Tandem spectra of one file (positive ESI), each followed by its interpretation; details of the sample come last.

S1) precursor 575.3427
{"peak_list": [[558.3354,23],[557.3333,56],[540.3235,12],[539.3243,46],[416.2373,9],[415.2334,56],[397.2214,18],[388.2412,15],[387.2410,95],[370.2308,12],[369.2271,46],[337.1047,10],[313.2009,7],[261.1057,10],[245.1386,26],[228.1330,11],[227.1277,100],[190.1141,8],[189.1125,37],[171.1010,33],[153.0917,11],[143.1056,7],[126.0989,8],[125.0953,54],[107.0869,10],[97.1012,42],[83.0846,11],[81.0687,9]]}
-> Best ion formula, uncertain: C29H51O11+. tR 4.4 min.
Peaks:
- 415.2334 C21H35O8+
- 397.2214 C21H33O7+
- 369.2271 C20H33O6+
- 313.2009 C17H29O5+
- 245.1386 C12H21O5+
- 227.1277 C12H19O4+
- 189.1125 C9H17O4+
- 171.1010 C9H15O3+
- 153.0917 C9H13O2+
- 143.1056 C8H15O2+
- 125.0953 C8H13O+
- 97.1012 C7H13+
- 83.0846 C6H11+

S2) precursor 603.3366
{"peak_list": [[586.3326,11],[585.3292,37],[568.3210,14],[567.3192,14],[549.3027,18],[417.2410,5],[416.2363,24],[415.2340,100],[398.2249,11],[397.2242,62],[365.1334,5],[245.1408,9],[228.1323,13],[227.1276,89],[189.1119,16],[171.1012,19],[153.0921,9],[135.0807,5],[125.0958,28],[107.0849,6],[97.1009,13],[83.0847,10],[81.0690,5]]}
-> Composition C30H51O12+; not identified further. tR 4.5 min.

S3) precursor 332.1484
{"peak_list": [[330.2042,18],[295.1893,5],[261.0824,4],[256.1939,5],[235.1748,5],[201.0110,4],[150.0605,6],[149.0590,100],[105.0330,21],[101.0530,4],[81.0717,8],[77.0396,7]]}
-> Composition C18H22NO5+; not identified further. A better scan would help confirm this. tR 4.3 min.
Peaks:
- 149.0590 C9H9O2+
- 105.0330 C7H5O+

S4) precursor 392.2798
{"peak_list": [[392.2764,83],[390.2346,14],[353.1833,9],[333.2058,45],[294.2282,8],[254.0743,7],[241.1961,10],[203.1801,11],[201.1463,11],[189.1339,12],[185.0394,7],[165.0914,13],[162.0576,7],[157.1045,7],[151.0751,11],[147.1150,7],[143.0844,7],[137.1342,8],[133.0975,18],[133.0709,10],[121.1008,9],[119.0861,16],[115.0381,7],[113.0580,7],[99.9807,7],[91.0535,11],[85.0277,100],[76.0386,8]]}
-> Mass differences fit C3H9N to 333.2058. Small ions: 151.0751 C9H11O2+, 133.0975 C5H13N2O2+, 121.1008 C9H13+. Formula: undetermined. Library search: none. tR 4.5 min.

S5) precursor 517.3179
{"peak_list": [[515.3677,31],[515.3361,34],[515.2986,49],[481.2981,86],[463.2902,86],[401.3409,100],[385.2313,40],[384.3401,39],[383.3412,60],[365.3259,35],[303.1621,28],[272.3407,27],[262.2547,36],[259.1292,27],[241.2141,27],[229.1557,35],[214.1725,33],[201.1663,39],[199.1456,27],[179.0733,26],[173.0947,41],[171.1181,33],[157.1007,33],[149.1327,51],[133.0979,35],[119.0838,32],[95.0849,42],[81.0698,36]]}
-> Small ions: 157.1007 C12H13+, 149.1327 C11H17+, 95.0849 C7H11+, 81.0698 C6H9+. Formula: undetermined. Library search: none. tR 4.2 min.

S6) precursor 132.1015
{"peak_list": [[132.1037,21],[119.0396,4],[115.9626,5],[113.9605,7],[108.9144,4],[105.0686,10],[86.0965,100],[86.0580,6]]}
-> [M+H]+ of C6H13NO2; a weak lead is Leucine, CC(C)CC(N)C(=O)O or something close to it. tR 4.4 min.
Peaks:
- 86.0965 C5H12N+ (loss of CH2O2)
Ranked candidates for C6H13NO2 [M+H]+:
- 0.59 Leucine, CC(C)CC(N)C(=O)O
- 0.06 Isoleucine, CCC(C)C(N)C(=O)O
- 0.35 something else

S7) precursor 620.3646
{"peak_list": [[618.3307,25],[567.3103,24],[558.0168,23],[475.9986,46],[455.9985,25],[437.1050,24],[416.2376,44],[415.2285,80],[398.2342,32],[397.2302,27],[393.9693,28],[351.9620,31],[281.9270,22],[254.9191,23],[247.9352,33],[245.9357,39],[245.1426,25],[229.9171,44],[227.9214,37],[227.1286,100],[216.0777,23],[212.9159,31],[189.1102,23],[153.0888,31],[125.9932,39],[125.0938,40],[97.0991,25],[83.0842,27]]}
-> Best ion formula, uncertain: C30H54NO12+. A better scan would help confirm this. Much of the strong signal is not assigned to this ion. tR 4.5 min.

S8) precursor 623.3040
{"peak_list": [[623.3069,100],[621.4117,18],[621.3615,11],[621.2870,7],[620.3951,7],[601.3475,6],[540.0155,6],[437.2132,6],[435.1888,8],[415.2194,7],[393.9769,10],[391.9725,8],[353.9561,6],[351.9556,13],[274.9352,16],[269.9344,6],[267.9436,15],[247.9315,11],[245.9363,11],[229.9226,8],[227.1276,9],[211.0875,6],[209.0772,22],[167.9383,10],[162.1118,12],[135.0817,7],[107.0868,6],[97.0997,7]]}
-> Small ions: 162.1118 C7H16NO3+. Formula: undetermined. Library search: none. tR 4.4 min.

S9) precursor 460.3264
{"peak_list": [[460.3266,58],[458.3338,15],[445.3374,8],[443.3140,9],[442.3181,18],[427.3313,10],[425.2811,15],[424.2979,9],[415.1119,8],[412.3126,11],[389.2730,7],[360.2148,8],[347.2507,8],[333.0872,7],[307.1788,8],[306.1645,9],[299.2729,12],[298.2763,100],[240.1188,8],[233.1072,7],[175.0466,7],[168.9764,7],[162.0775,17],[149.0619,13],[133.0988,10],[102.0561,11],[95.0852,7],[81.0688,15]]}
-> Best ion formula, uncertain: C24H46NO7+. tR 4.4 min.

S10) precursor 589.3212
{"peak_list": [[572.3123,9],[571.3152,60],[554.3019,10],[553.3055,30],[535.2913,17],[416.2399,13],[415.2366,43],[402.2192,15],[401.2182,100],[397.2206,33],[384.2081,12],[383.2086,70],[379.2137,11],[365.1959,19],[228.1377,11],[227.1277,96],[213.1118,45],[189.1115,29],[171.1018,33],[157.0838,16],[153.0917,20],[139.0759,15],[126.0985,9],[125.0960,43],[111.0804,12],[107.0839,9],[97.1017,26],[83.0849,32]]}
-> Composition C29H49O12+; not identified further. tR 4.3 min.
Peaks:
- 397.2206 C21H33O7+
- 365.1959 C20H29O6+
- 227.1277 C12H19O4+
- 213.1118 C11H17O4+
- 189.1115 C9H17O4+
- 171.1018 C9H15O3+
- 153.0917 C9H13O2+
- 139.0759 C8H11O2+
- 125.0960 C8H13O+
- 111.0804 C7H11O+
- 97.1017 C7H13+
- 83.0849 C6H11+

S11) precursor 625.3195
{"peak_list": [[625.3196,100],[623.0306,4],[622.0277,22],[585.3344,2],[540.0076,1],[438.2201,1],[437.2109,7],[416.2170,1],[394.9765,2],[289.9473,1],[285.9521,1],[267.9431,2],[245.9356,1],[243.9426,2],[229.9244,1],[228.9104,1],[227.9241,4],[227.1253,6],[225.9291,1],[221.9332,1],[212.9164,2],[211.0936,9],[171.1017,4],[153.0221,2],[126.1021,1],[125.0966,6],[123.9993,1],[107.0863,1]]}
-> Best ion formula, uncertain: C30H50NaO12+. A better scan would help confirm this. tR 4.5 min.

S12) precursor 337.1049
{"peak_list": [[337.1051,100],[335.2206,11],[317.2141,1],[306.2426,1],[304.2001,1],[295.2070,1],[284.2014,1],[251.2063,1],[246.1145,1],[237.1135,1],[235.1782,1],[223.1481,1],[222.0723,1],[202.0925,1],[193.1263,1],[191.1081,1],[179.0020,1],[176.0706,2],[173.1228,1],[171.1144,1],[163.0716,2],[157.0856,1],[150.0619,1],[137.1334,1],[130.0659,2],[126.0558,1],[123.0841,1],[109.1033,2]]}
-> Best ion formula, uncertain: C18H18NaO5+. Another ion of the same compound would help confirm this. tR 4.3 min.

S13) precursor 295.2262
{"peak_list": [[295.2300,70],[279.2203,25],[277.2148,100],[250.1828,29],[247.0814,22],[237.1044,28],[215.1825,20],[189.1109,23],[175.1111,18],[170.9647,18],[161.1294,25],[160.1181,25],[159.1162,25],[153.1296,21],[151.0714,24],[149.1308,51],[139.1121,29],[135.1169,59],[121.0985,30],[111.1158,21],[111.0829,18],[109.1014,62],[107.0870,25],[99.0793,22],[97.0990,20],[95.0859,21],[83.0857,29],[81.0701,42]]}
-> Mass differences fit H2O to 277.2148. Small ions: 139.1121 C9H15O+, 135.1169 C10H15+, 109.1014 C8H13+, 95.0859 C7H11+, 83.0857 C6H11+, 81.0701 C6H9+. Formula: undetermined. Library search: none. tR 4.5 min.

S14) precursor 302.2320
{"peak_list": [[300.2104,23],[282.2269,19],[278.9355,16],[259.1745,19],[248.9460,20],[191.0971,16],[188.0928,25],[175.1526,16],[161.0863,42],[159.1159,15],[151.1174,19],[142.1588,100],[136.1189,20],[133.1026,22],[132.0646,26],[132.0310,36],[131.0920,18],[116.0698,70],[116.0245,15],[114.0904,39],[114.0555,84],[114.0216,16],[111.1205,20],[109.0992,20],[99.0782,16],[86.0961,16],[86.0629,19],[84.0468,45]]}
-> Best ion formula, uncertain: C16H32NO4+. A better scan would help confirm this. Much of the strong signal is not assigned to this ion. tR 4.5 min.

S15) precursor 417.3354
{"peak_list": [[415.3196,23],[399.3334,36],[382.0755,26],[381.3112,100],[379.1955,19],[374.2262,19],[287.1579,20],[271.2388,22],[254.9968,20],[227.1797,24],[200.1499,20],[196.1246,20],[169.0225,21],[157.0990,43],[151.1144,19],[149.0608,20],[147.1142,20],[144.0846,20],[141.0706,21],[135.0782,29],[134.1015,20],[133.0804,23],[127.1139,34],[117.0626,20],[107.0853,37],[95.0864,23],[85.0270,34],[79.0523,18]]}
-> Best ion formula, uncertain: C27H45O3+. A better scan would help confirm this. Much of the strong signal is not assigned to this ion. tR 4.4 min.

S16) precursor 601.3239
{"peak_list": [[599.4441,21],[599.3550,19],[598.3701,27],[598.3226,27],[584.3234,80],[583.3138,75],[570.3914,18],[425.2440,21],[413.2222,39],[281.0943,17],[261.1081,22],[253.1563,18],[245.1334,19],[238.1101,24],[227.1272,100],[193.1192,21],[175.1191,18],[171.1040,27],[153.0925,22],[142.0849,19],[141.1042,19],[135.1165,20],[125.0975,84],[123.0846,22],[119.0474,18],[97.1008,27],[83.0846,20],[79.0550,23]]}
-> Mass differences fit H2O to 583.3138. Small ions: 135.1165 C10H15+, 97.1008 C7H13+. Formula: undetermined. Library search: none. tR 4.4 min.

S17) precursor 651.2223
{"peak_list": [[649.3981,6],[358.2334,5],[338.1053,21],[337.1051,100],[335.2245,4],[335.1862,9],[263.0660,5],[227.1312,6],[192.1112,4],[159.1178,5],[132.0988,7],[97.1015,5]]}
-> Best ion formula, uncertain: C36H36NaO10+. A better scan would help confirm this. tR 4.3 min.
Peaks:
- 337.1051 C18H18NaO5+
- 97.1015 C7H13+

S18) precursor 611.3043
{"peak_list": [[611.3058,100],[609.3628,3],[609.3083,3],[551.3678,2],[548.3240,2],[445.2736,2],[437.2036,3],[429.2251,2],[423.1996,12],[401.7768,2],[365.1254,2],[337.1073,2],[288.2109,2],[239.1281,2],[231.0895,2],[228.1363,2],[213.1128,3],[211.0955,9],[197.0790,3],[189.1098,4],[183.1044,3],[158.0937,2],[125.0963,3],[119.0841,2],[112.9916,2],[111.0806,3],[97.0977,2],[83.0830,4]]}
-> Best ion formula, uncertain: C29H48NaO12+. Another ion of the same compound would help confirm this. tR 4.3 min.

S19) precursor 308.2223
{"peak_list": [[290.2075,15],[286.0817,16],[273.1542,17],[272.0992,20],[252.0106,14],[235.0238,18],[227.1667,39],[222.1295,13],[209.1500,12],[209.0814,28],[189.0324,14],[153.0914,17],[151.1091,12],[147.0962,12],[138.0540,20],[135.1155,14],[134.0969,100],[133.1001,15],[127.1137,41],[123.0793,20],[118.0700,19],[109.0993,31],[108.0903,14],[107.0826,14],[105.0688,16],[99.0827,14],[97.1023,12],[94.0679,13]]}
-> C18H30NO3+; most likely C18H29NO3 as [M+H]+. No structure assigned. Much of the strong signal is not assigned to this ion. tR 4.3 min.

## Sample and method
Organism or sample type: Homo sapiens
Instrument: maXis
Preparation in this study: Stool extracted with ethanol/methanol, injected in 50% MeOH, C18 reversed-phase UHPLC, Bruker maXis Impact, positive-mode LC-MS/MS.
Sample: material: stool; recent antibiotic use: <1 month; extract: ethanol extraction
Project: CMI - UVA Fecal Metabolomics 10.11.2018
